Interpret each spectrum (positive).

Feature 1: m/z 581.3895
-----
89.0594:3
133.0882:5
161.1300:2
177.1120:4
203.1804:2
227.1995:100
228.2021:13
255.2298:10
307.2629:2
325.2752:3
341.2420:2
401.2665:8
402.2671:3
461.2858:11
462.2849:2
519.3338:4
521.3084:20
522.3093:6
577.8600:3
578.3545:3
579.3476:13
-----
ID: Tentatively CCCCCCCCCCCC(=O)OCCOCCOCCOCCOCCOCCOCCOCCC(=O)O or a related isomer (C29H56O11, [M+H]+). Confidence 0.51. RT = 6.7 min.
Chance of each structure for C29H56O11 [M+H]+: CCCCCCCCCCCC(=O)OCCOCCOCCOCCOCCOCCOCCOCCC(=O)O 35% | CCCCCCCCCCCC(=O)OCCOCCOCCOCCOCCOCCOCCOCC(=O)OC 14% | other 51%
Fragment ions: 255.2298: C16H31O2+ | 227.1995: C14H27O2+ | 177.1120: C8H17O4+

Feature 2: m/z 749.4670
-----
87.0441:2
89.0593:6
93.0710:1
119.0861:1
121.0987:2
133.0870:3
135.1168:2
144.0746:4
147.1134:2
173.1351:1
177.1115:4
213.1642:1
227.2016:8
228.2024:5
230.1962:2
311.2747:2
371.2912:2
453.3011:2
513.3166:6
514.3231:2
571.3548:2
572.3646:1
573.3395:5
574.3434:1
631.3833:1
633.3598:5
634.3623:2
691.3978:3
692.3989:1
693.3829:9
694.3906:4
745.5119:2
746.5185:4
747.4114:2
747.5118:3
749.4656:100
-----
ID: Composition C36H70NaO14+; not identified further. This ion alone may not settle the call. RT = 6.7 min

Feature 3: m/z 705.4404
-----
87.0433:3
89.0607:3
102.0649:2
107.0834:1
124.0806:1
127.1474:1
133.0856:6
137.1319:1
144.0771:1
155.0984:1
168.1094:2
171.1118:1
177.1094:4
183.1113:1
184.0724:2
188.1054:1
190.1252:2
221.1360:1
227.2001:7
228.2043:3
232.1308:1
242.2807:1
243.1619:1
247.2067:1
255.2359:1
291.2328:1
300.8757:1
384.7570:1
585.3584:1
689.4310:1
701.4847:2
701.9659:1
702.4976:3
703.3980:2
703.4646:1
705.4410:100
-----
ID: Best ion formula, uncertain: C34H66NaO13+. This scan alone may not settle the call. RT = 6.7 min

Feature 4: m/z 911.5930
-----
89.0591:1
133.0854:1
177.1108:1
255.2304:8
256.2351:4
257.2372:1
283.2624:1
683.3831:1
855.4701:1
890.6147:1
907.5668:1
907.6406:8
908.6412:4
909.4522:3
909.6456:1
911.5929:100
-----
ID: [M+Na]+ of C44H88O17; probably CCCCCCCCCCCCCC(=O)OCCOCCOCCOCCOCCOCCOCCOCCOCCOCCOCCOCCOCCOCCOCCO or a near isomer. RT = 6.8 min

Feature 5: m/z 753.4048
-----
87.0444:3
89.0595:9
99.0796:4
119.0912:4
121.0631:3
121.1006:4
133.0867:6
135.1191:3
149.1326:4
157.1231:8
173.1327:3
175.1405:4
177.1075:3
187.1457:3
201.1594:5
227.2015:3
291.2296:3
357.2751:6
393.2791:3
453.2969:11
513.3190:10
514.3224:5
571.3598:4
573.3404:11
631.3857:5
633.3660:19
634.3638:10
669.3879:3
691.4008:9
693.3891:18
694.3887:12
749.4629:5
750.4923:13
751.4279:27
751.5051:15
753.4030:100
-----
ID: Precursor loses C6H12O6 to 573.3404. Small ions: 173.1327 C13H17+, 149.1326 C11H17+, 121.1006 C9H13+, 89.0595 C4H9O2+, 87.0444 C4H7O2+. Commonly read as 89.0595 (polyethylene glycol unit), though other structures fit. RT = 6.7 min

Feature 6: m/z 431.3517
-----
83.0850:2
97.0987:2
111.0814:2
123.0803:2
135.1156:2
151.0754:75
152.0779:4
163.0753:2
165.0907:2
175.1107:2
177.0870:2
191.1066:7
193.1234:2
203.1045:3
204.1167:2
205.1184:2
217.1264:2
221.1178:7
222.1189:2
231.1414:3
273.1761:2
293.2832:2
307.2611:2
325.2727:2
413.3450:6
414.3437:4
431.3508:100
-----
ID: Composition C28H47O3+; not identified further. This scan alone may not settle the call. Confidence 0.91. RT = 6.7 min.
Fragment ions: 431.3508: C28H47O3+ precursor | 191.1066: C12H15O2+ | 151.0754: C9H11O2+

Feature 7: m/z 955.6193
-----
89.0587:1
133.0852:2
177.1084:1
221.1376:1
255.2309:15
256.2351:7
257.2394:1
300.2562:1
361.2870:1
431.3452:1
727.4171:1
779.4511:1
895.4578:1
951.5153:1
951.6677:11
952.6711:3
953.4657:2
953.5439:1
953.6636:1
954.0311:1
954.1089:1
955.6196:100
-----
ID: Composition C46H92NaO18+; not identified further. This ion alone may not settle the call. RT = 6.7 min

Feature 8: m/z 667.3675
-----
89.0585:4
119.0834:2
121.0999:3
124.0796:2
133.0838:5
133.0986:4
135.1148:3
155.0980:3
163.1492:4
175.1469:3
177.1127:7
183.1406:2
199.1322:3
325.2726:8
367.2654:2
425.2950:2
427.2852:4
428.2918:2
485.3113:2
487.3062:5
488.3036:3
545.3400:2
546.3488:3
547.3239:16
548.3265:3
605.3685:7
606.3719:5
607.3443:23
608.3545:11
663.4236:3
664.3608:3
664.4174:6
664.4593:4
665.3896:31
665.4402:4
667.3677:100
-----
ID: Precursor loses C2H4O2 to 607.3443, C6H12O6 to 487.3062. Small ions: 121.0999 C9H13+, 89.0585 C4H9O2+. RT = 6.7 min

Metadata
Organism: Homo sapiens
Mass spectrometer: maXis
Study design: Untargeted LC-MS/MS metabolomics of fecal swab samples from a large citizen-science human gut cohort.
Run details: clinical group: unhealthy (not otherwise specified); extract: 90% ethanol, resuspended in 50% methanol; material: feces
Title: AmericanGut3K dataset
Keywords: Fecal
